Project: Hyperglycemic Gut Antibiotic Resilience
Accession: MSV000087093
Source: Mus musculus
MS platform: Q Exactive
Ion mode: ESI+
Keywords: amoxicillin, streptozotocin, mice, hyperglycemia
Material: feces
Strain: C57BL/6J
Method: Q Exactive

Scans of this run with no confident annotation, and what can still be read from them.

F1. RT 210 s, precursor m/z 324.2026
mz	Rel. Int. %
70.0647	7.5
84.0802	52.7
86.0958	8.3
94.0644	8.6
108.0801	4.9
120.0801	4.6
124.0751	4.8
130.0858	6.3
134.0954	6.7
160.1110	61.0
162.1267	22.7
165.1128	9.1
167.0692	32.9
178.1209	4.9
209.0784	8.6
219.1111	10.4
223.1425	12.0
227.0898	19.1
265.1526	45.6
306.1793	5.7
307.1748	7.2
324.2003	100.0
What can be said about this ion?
Mass differences fit NH3 to 307.1748. Small ions: 162.1267 C11H16N+, 160.1110 C11H14N+, 134.0954 C9H12N+, 130.0858 C6H12NO2+, 124.0751 C7H10NO+, 120.0801 C8H10N+, 108.0801 C7H10N+, 94.0644 C6H8N+, 86.0958 C5H12N+, 84.0802 C5H10N+, 70.0647 C4H8N+. Commonly read as 84.0802 (lysine or pipecolate immonium), though other structures fit. Formula: undetermined. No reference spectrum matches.

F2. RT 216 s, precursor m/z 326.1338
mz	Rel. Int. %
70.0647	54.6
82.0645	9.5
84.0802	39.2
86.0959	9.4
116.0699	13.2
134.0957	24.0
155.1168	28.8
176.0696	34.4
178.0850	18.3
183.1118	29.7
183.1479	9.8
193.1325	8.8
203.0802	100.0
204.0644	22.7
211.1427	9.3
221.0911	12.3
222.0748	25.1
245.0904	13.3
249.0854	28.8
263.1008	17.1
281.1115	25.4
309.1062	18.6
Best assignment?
Tentative composition C14H20N3O6+.
Peak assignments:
  309.1062 C14H17N2O6+ (NH3 lost)
  281.1115 C13H17N2O5+ (CH3NO lost)
  263.1008 C13H15N2O4+ (CH5NO2 lost)
  249.0854 C12H13N2O4+ (C2H7NO2 lost)
  245.0904 C13H13N2O3+ (CH7NO3 lost)
  222.0748 C11H12NO4+
  221.0911 C11H13N2O3+
  211.1427 C11H19N2O2+
  204.0644 C11H10NO3+
  203.0802 C11H11N2O2+
  193.1325 C11H17N2O+
  183.1118 C9H15N2O2+
  178.0850 C10H12NO2+
  176.0696 C10H10NO2+
  155.1168 C8H15N2O+
  134.0957 C9H12N+
  116.0699 C5H10NO2+
  86.0959 C5H12N+
  84.0802 C5H10N+
  82.0645 C5H8N+
  70.0647 C4H8N+

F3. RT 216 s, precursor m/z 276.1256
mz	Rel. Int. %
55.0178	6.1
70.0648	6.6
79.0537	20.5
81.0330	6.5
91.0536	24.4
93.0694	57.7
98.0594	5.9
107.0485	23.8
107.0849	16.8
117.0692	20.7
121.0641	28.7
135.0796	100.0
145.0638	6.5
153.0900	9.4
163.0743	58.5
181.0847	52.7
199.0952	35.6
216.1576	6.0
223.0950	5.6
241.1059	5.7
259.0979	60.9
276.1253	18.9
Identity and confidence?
C12H22NO4S+; most likely C12H18O4S as [M+NH4]+. No structure assigned.
Peak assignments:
  276.1253 C12H22NO4S+ (precursor)
  259.0979 C12H19O4S+ (NH3 lost)
  216.1576 C11H22NO3+ (COS lost)
  199.0952 C10H15O4+ (C2H7NS lost)
  181.0847 C10H13O3+ (C2H9NOS lost)
  163.0743 C10H11O2+
  153.0900 C9H13O2+
  145.0638 C10H9O+
  135.0796 C9H11O+
  121.0641 C8H9O+
  117.0692 C9H9+
  107.0849 C8H11+
  107.0485 C7H7O+
  93.0694 C7H9+
  91.0536 C7H7+
  81.0330 C5H5O+
  79.0537 C6H7+
  55.0178 C3H3O+
